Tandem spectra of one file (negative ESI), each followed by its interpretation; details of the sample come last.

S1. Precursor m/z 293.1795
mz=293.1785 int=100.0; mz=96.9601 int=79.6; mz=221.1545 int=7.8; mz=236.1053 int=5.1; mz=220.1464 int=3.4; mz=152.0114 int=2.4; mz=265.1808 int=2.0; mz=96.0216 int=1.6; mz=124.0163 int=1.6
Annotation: [M-H]- of C14H30O4S; a weak lead is Myristyl sulfate, CCCCCCCCCCCCCCOS(=O)(=O)O or something close to it. Likely class: Organic sulfuric acids and derivatives. Confidence 0.51. Energy setting: 27.5.
Peak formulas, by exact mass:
- 96.9601 = HO4S- loss of C14H28
- 221.1545 = C14H21O2- loss of H8O2S
- 293.1785 = precursor
Possible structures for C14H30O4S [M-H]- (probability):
- Myristyl sulfate, CCCCCCCCCCCCCCOS(=O)(=O)O (51%)
- sodium-tetradecyl-sulfate, CCCCC(CC)CCC(CC(C)C)OS(=O)(=O)O (11%)
- something else (38%)

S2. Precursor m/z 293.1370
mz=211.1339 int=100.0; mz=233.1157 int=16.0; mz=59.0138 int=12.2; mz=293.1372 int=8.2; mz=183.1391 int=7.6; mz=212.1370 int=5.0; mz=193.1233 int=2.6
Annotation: Neutral losses: C2H4O2 to 233.1157. By mass alone: 59.0138 C2H3O2-. Formula candidates: C14H20F3O3- (92% of fragment height). Energy setting: 27.5.

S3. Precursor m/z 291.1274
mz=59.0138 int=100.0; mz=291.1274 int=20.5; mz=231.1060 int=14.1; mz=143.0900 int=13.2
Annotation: Neutral losses: C2H4O2 to 231.1060. Formula candidates: C13H23O5S- (75% of fragment height). If right, neutral C13H24O5S, [M-H]-. If C13H23O5S-: main product ions: 231.1060 C11H19O3S-, 143.0900 C8H15S-, 59.0138 C2H3O2-. Energy setting: 27.5.

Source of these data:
Organism listed for the study: Rostellularia procumbens
Acquired on: Q Exactive
Title: Reference metabolome of Rostellularia procumbens, several tissues, redundant spectra removed
